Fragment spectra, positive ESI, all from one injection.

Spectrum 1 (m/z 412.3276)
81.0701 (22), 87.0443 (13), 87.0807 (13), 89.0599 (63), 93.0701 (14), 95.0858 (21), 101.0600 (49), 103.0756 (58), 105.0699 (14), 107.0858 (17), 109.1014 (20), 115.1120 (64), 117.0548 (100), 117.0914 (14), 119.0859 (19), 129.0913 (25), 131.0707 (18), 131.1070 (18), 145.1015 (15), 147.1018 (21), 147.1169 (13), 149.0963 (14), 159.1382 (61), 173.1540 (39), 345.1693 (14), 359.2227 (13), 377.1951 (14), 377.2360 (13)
C20H46NO7+; most likely C20H42O7 as [M+NH4]+. No structure assigned. Likely class: Organooxygen compounds. A better scan would help confirm this. Confidence 0.81. Observed at 538 s.
Assigned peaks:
- 81.0701: C6H9+
- 87.0443: C4H7O2+
- 87.0807: C5H11O+
- 89.0599: C4H9O2+
- 93.0701: C7H9+
- 95.0858: C7H11+
- 101.0600: C5H9O2+
- 103.0756: C5H11O2+
- 105.0699: C8H9+
- 107.0858: C8H11+
- 109.1014: C8H13+
- 115.1120: C7H15O+
- 117.0548: C5H9O3+
- 117.0914: C6H13O2+
- 119.0859: C9H11+
- 129.0913: C7H13O2+
- 131.0707: C6H11O3+
- 131.1070: C7H15O2+
- 145.1015: C11H13+
- 147.1018: C7H15O3+
- 147.1169: C11H15+
- 149.0963: C10H13O+
- 159.1382: C9H19O2+
- 173.1540: C10H21O2+

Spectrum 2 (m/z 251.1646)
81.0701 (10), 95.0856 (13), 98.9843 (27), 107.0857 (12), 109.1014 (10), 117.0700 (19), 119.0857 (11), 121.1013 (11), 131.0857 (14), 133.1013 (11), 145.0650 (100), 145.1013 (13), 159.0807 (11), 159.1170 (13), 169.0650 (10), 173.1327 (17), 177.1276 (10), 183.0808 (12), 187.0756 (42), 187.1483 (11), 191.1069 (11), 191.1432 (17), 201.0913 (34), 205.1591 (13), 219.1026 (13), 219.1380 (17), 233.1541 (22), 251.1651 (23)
C15H23O3+; most likely C15H22O3 as [M+H]+. No structure assigned. Confidence 0.86. Observed at 539 s.
Assigned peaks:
- 81.0701: C6H9+
- 95.0856: C7H11+
- 107.0857: C8H11+
- 109.1014: C8H13+
- 117.0700: C9H9+
- 119.0857: C9H11+
- 121.1013: C9H13+
- 131.0857: C10H11+
- 145.1013: C11H13+
- 159.1170: C12H15+ (loss of C3H8O3)
- 173.1327: C13H17+ (loss of C2H6O3)
- 177.1276: C12H17O+ (loss of C3H6O2)
- 187.1483: C14H19+ (loss of CH2O2 + H2O)
- 191.1069: C12H15O2+ (loss of C3H8O)
- 191.1432: C13H19O+ (loss of C2H4O2)
- 205.1591: C14H21O+ (loss of CH2O2)
- 219.1380: C14H19O2+ (loss of CH4O)
- 233.1541: C15H21O2+ (loss of H2O)
- 251.1651: precursor

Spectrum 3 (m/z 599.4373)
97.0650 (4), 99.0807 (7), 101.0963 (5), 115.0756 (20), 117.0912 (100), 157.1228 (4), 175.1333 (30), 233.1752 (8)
Tentatively PPG (10), CC(O)COC(C)COC(C)COC(C)COC(C)COC(C)COC(C)COC(C)COC(C)COC(C)CO (C30H62O11, [M+H]+). Confidence 0.51. Observed at 544 s.
Structure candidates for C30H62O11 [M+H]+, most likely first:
- PPG (10), CC(O)COC(C)COC(C)COC(C)COC(C)COC(C)COC(C)COC(C)COC(C)COC(C)CO, p=0.51
- CC(O)COC(C)COC(C)COC(C)COC(C)COCC(C)OCC(C)OCC(C)OCC(C)OCC(C)O, p=0.09
- other, p=0.40
Assigned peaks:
- 97.0650: C6H9O+
- 99.0807: C6H11O+
- 101.0963: C6H13O+
- 115.0756: C6H11O2+
- 117.0912: C6H13O2+
- 175.1333: C9H19O3+
- 233.1752: C12H25O4+

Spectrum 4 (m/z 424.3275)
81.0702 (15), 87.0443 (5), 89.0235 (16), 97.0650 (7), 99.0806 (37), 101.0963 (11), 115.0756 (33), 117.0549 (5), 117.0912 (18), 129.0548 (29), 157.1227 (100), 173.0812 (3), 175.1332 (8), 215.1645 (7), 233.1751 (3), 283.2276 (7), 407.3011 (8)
Tentatively C=CCOCC(C)OCC(C)OCC(C)OCC(C)OCC(C)OCC(C)O (C21H42O7, [M+NH4]+). Confidence 0.60. Observed at 550 s.
Structure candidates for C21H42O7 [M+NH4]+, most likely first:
- C=CCOCC(C)OCC(C)OCC(C)OCC(C)OCC(C)OCC(C)O, p=0.60
- other, p=0.40
Assigned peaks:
- 81.0702: C6H9+
- 87.0443: C4H7O2+
- 89.0235: C3H5O3+
- 97.0650: C6H9O+
- 99.0806: C6H11O+
- 101.0963: C6H13O+
- 115.0756: C6H11O2+
- 117.0549: C5H9O3+
- 117.0912: C6H13O2+
- 129.0548: C6H9O3+
- 157.1227: C9H17O2+
- 175.1332: C9H19O3+
- 215.1645: C12H23O3+
- 407.3011: C21H43O7+ (loss of NH3)

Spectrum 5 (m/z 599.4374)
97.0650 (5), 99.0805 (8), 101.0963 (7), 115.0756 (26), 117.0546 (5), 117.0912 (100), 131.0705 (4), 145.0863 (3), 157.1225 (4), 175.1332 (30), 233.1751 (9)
Tentatively PPG (10), CC(O)COC(C)COC(C)COC(C)COC(C)COC(C)COC(C)COC(C)COC(C)COC(C)CO (C30H62O11, [M+H]+). Likely class: Organooxygen compounds. Confidence 0.51. Observed at 550 s.
Structure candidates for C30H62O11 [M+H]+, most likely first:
- PPG (10), CC(O)COC(C)COC(C)COC(C)COC(C)COC(C)COC(C)COC(C)COC(C)COC(C)CO, p=0.51
- CC(O)COC(C)COC(C)COC(C)COC(C)COCC(C)OCC(C)OCC(C)OCC(C)OCC(C)O, p=0.09
- other, p=0.40
Assigned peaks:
- 97.0650: C6H9O+
- 99.0805: C6H11O+
- 101.0963: C6H13O+
- 115.0756: C6H11O2+
- 117.0546: C5H9O3+
- 117.0912: C6H13O2+
- 175.1332: C9H19O3+
- 233.1751: C12H25O4+

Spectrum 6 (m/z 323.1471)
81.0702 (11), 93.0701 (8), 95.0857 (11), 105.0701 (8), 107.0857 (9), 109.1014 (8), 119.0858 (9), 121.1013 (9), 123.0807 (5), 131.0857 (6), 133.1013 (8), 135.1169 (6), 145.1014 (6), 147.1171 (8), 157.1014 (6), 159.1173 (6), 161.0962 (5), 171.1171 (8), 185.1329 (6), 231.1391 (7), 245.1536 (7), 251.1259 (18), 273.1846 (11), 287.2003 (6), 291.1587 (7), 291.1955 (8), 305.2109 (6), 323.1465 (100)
Best ion formula, uncertain: C15H24NaO6+. Confidence 0.62. Observed at 563 s.
Assigned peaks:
- 81.0702: C6H9+
- 93.0701: C7H9+
- 95.0857: C7H11+
- 105.0701: C8H9+
- 107.0857: C8H11+
- 109.1014: C8H13+
- 119.0858: C9H11+
- 121.1013: C9H13+
- 123.0807: C8H11O+
- 131.0857: C10H11+
- 135.1169: C10H15+
- 145.1014: C11H13+
- 147.1171: C11H15+
- 157.1014: C12H13+
- 159.1173: C12H15+
- 161.0962: C11H13O+
- 171.1171: C13H15+
- 185.1329: C14H17+
- 231.1391: C15H19O2+ (loss of H5NaO4)
- 251.1259: C12H20NaO4+ (loss of C3H4O2)
- 323.1465: precursor

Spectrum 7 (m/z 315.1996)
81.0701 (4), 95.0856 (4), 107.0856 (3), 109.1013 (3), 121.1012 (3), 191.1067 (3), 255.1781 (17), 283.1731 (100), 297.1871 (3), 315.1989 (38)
Mass differences fit CH4O to 283.1731, C2H4O2 to 255.1781. Tentative formulas, best first: C17H31O3S+, score 0.55. If C17H31O3S+: assigned ions: 283.1731 C16H27O2S+, 255.1781 C15H27OS+, 95.0856 C7H11+. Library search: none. Observed at 565 s.

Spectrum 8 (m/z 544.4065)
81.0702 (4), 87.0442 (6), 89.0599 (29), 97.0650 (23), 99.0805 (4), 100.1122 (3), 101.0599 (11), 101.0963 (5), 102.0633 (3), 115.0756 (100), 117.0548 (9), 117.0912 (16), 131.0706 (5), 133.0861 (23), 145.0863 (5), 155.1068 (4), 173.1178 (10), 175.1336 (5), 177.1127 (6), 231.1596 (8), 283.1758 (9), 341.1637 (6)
C26H58NO10+; most likely C26H54O10 as [M+NH4]+. No structure assigned. Confidence 0.87. Observed at 566 s.
Assigned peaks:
- 87.0442: C4H7O2+
- 89.0599: C4H9O2+
- 97.0650: C6H9O+
- 101.0599: C5H9O2+
- 101.0963: C6H13O+
- 115.0756: C6H11O2+
- 117.0548: C5H9O3+
- 117.0912: C6H13O2+
- 131.0706: C6H11O3+
- 145.0863: C7H13O3+
- 155.1068: C9H15O2+
- 173.1178: C9H17O3+
- 175.1336: C9H19O3+
- 177.1127: C8H17O4+
- 231.1596: C12H23O4+
- 283.1758: C12H27O7+

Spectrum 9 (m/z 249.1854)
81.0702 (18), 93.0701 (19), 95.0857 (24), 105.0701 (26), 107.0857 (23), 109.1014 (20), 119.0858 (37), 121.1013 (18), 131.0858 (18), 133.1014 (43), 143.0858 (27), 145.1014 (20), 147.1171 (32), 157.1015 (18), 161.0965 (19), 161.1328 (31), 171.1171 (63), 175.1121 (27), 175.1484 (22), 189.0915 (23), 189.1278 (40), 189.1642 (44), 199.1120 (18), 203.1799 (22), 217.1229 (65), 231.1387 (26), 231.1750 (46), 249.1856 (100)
The ion is C16H25O2+. Confidence 1.00. Observed at 569 s.
Assigned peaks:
- 81.0702: C6H9+
- 93.0701: C7H9+
- 95.0857: C7H11+
- 105.0701: C8H9+
- 107.0857: C8H11+
- 109.1014: C8H13+
- 119.0858: C9H11+
- 121.1013: C9H13+
- 131.0858: C10H11+
- 145.1014: C11H13+
- 147.1171: C11H15+
- 161.0965: C11H13O+ (loss of C5H12O)
- 161.1328: C12H17+ (loss of C4H8O2)
- 171.1171: C13H15+ (loss of C3H10O2)
- 175.1121: C12H15O+ (loss of C4H10O)
- 175.1484: C13H19+ (loss of C3H6O2)
- 189.1278: C13H17O+ (loss of C3H8O)
- 189.1642: C14H21+ (loss of C2H4O2)
- 203.1799: C15H23+ (loss of CH2O2)
- 231.1750: C16H23O+ (loss of H2O)
- 249.1856: precursor

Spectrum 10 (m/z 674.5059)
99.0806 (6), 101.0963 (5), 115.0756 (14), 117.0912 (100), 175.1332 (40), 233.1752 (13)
Likely PPG (11), CC(O)COC(C)COC(C)COC(C)COC(C)COC(C)COC(C)COC(C)COC(C)COC(C)COC(C)CO (C33H68O12, [M+NH4]+). Confidence 0.71. Observed at 569 s.
Structure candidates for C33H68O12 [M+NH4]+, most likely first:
- PPG (11), CC(O)COC(C)COC(C)COC(C)COC(C)COC(C)COC(C)COC(C)COC(C)COC(C)COC(C)CO, p=0.71
- other, p=0.29
Assigned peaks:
- 99.0806: C6H11O+
- 101.0963: C6H13O+
- 115.0756: C6H11O2+
- 117.0912: C6H13O2+
- 175.1332: C9H19O3+
- 233.1752: C12H25O4+

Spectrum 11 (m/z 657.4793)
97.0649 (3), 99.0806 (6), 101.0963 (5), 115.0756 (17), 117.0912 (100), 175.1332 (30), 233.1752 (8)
Likely PPG (11), CC(O)COC(C)COC(C)COC(C)COC(C)COC(C)COC(C)COC(C)COC(C)COC(C)COC(C)CO (C33H68O12, [M+H]+). Confidence 0.89. Observed at 569 s.
Structure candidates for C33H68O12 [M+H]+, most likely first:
- PPG (11), CC(O)COC(C)COC(C)COC(C)COC(C)COC(C)COC(C)COC(C)COC(C)COC(C)COC(C)CO, p=0.89
- other, p=0.11
Assigned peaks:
- 99.0806: C6H11O+
- 101.0963: C6H13O+
- 115.0756: C6H11O2+
- 117.0912: C6H13O2+
- 175.1332: C9H19O3+
- 233.1752: C12H25O4+

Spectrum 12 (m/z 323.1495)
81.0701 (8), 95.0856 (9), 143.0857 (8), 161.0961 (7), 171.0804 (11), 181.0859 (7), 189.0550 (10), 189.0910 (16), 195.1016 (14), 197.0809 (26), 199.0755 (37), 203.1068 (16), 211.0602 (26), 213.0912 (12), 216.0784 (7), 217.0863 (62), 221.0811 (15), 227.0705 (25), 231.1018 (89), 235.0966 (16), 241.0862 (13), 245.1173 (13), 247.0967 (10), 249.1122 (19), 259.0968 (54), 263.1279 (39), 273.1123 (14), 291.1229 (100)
[M+H]+ of C17H22O6; a weak lead is COC(=O)CCC(C)=CCC1=C(C)C(=O)C(OC)=C(OC)C1=O or something close to it. Confidence 0.51. Observed at 570 s.
Structure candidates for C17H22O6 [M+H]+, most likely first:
- COC(=O)CCC(C)=CCC1=C(C)C(=O)C(OC)=C(OC)C1=O, p=0.35
- COC(=O)C1CCC(C2=C(C)C(=O)C(OC)=C(OC)C2=O)CC1, p=0.03
- other, p=0.62
Assigned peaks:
- 81.0701: C6H9+
- 95.0856: C7H11+
- 143.0857: C11H11+
- 161.0961: C11H13O+
- 171.0804: C12H11O+
- 181.0859: C10H13O3+
- 189.0550: C11H9O3+
- 189.0910: C12H13O2+
- 195.1016: C11H15O3+
- 197.0809: C10H13O4+
- 203.1068: C13H15O2+
- 211.0602: C10H11O5+
- 213.0912: C14H13O2+
- 217.0863: C13H13O3+
- 221.0811: C12H13O4+
- 227.0705: C14H11O3+ (loss of C3H12O3)
- 231.1018: C14H15O3+ (loss of C3H8O3)
- 235.0966: C13H15O4+ (loss of C4H8O2)
- 241.0862: C15H13O3+ (loss of C2H10O3)
- 245.1173: C15H17O3+ (loss of C2H6O3)
- 247.0967: C14H15O4+ (loss of C3H8O2)
- 249.1122: C14H17O4+ (loss of C3H6O2)
- 259.0968: C15H15O4+ (loss of C2H8O2)
- 263.1279: C15H19O4+ (loss of C2H4O2)
- 273.1123: C16H17O4+ (loss of CH6O2)
- 291.1229: C16H19O5+ (loss of CH4O)

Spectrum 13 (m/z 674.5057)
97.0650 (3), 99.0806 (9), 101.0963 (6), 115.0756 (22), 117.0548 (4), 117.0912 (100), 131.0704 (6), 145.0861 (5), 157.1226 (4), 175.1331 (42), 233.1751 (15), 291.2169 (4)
Likely PPG (11), CC(O)COC(C)COC(C)COC(C)COC(C)COC(C)COC(C)COC(C)COC(C)COC(C)COC(C)CO (C33H68O12, [M+NH4]+). Confidence 0.71. Observed at 574 s.
Structure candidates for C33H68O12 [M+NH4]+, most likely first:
- PPG (11), CC(O)COC(C)COC(C)COC(C)COC(C)COC(C)COC(C)COC(C)COC(C)COC(C)COC(C)CO, p=0.71
- other, p=0.29
Assigned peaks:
- 99.0806: C6H11O+
- 101.0963: C6H13O+
- 115.0756: C6H11O2+
- 117.0912: C6H13O2+
- 131.0704: C6H11O3+
- 145.0861: C7H13O3+
- 175.1331: C9H19O3+
- 233.1751: C12H25O4+

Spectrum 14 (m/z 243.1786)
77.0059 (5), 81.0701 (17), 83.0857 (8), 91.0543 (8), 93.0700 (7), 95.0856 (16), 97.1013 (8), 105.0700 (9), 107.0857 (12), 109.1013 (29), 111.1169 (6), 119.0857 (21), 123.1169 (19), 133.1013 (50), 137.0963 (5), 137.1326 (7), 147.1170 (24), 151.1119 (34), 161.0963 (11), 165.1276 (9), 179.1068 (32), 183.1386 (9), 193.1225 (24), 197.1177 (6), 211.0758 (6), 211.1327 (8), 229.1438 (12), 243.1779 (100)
C14H27OS+; most likely C14H26OS as [M+H]+. No structure assigned. A better scan would help confirm this. Confidence 0.73. Observed at 588 s.
Assigned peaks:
- 77.0059: C2H5OS+
- 81.0701: C6H9+
- 83.0857: C6H11+
- 91.0543: C7H7+
- 93.0700: C7H9+
- 95.0856: C7H11+
- 97.1013: C7H13+
- 105.0700: C8H9+
- 107.0857: C8H11+
- 109.1013: C8H13+
- 111.1169: C8H15+
- 119.0857: C9H11+
- 123.1169: C9H15+
- 137.0963: C9H13O+
- 137.1326: C10H17+
- 147.1170: C11H15+ (loss of C3H12OS)
- 151.1119: C10H15O+ (loss of C4H12S)
- 165.1276: C11H17O+ (loss of C3H10S)
- 243.1779: precursor

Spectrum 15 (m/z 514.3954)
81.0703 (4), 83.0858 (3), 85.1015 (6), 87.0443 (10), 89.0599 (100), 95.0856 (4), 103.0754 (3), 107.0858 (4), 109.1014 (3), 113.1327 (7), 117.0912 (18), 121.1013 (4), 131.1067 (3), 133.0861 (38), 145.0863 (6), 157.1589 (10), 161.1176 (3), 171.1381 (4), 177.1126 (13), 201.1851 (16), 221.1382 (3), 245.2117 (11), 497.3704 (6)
Tentatively CCCCCCCCCOCCOCCOCCOCCOCCOCCOCCOCCO (C25H52O9, [M+NH4]+). Likely class: Organooxygen compounds. A better scan would help confirm this. Confidence 0.58. Observed at 590 s.
Structure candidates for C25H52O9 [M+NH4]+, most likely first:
- CCCCCCCCCOCCOCCOCCOCCOCCOCCOCCOCCO, p=0.58
- other, p=0.42
Assigned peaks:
- 85.1015: C6H13+
- 87.0443: C4H7O2+
- 89.0599: C4H9O2+
- 113.1327: C8H17+
- 117.0912: C6H13O2+
- 121.1013: C9H13+
- 145.0863: C7H13O3+
- 157.1589: C10H21O+
- 177.1126: C8H17O4+
- 201.1851: C12H25O2+
- 245.2117: C14H29O3+
- 497.3704: C25H53O9+ (loss of NH3)

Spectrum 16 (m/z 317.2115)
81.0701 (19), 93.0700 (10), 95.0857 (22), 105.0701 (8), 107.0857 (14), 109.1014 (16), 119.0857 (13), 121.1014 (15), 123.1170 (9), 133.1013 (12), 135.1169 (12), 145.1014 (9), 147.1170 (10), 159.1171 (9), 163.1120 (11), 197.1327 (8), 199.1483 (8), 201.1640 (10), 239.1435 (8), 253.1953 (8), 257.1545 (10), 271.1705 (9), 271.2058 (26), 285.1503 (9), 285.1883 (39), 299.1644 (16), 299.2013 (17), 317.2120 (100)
The ion is C20H29O3+. Confidence 1.00. Observed at 593 s.
Structure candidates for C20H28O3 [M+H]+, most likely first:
- 12-hydroxy-kaura-9(11),16-dien-18-oic acid, C=C1CC23CCC4C(C)(C(=O)O)CCCC4(C)C2=CC(O)C1C3, p=0.04
- C=CC1(C)CC2CCC3C(C)(C(=O)O)CCCC3(C)C2=CC1=O, p=0.04
- C=C1C(=O)C23CCC4C(C)(C(=O)O)CCCC4(C)C2CCC1C3, p=0.04
- other, p=0.88
Assigned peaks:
- 81.0701: C6H9+
- 93.0700: C7H9+
- 95.0857: C7H11+
- 105.0701: C8H9+
- 107.0857: C8H11+
- 109.1014: C8H13+
- 119.0857: C9H11+
- 121.1014: C9H13+
- 123.1170: C9H15+
- 135.1169: C10H15+
- 145.1014: C11H13+
- 147.1170: C11H15+
- 159.1171: C12H15+
- 163.1120: C11H15O+
- 197.1327: C15H17+
- 199.1483: C15H19+
- 201.1640: C15H21+
- 239.1435: C17H19O+ (loss of C3H10O2)
- 253.1953: C19H25+ (loss of CH2O2 + H2O)
- 257.1545: C17H21O2+ (loss of C3H8O)
- 271.1705: C18H23O2+ (loss of C2H6O)
- 271.2058: C19H27O+ (loss of CH2O2)
- 299.2013: C20H27O2+ (loss of H2O)
- 317.2120: precursor

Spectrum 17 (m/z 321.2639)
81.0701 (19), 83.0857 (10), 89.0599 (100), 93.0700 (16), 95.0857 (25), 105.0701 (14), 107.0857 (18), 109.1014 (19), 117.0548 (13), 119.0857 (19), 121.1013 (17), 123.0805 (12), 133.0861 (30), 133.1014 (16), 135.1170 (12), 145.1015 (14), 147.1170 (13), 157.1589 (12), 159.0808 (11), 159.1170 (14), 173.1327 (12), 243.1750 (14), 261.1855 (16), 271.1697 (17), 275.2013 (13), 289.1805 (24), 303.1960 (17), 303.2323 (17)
C17H37O5+; most likely C17H36O5 as [M+H]+. No structure assigned. Likely class: Organooxygen compounds. A better scan would help confirm this. Confidence 0.91. Observed at 594 s.
Structure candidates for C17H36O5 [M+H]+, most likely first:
- 2-[2-[2-(2-nonoxyethoxy)ethoxy]ethoxy]ethanol, CCCCCCCCCOCCOCCOCCOCCO, p=0.18
- other, p=0.82
Assigned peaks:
- 81.0701: C6H9+
- 83.0857: C6H11+
- 93.0700: C7H9+
- 95.0857: C7H11+
- 105.0701: C8H9+
- 107.0857: C8H11+
- 109.1014: C8H13+
- 117.0548: C5H9O3+
- 119.0857: C9H11+
- 121.1013: C9H13+
- 123.0805: C8H11O+
- 135.1170: C10H15+
- 145.1015: C11H13+
- 147.1170: C11H15+
- 157.1589: C10H21O+
- 159.1170: C12H15+
- 173.1327: C13H17+

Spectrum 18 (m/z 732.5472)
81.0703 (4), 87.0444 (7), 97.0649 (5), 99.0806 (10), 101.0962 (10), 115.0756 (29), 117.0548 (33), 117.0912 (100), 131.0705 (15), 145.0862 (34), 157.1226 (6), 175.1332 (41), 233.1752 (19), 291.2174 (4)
Tentatively PPG (12), CC(O)COC(C)COC(C)COC(C)COC(C)COC(C)COC(C)COC(C)COC(C)COC(C)COC(C)COC(C)CO (C36H74O13, [M+NH4]+). Confidence 0.69. Observed at 594 s.
Structure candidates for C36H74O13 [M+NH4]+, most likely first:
- PPG (12), CC(O)COC(C)COC(C)COC(C)COC(C)COC(C)COC(C)COC(C)COC(C)COC(C)COC(C)COC(C)CO, p=0.69
- other, p=0.31
Assigned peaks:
- 87.0444: C4H7O2+
- 97.0649: C6H9O+
- 99.0806: C6H11O+
- 101.0962: C6H13O+
- 115.0756: C6H11O2+
- 117.0548: C5H9O3+
- 117.0912: C6H13O2+
- 131.0705: C6H11O3+
- 145.0862: C7H13O3+
- 157.1226: C9H17O2+
- 175.1332: C9H19O3+
- 233.1752: C12H25O4+
- 291.2174: C15H31O5+

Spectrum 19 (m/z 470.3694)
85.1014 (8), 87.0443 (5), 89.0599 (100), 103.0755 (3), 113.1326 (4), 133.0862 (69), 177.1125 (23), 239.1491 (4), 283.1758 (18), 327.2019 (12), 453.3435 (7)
Tentatively CCCCCCCCCOCCOCCOCCOCCOCCOCCOCCO (C23H48O8, [M+NH4]+). Confidence 0.61. Observed at 597 s.
Structure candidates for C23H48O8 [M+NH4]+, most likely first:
- CCCCCCCCCOCCOCCOCCOCCOCCOCCOCCO, p=0.61
- other, p=0.39
Assigned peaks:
- 85.1014: C6H13+
- 87.0443: C4H7O2+
- 89.0599: C4H9O2+
- 177.1125: C8H17O4+
- 283.1758: C12H27O7+
- 327.2019: C14H31O8+
- 453.3435: C23H49O8+ (loss of NH3)

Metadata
Source given for the study: environmental samples
MS platform: Q Exactive
Preparation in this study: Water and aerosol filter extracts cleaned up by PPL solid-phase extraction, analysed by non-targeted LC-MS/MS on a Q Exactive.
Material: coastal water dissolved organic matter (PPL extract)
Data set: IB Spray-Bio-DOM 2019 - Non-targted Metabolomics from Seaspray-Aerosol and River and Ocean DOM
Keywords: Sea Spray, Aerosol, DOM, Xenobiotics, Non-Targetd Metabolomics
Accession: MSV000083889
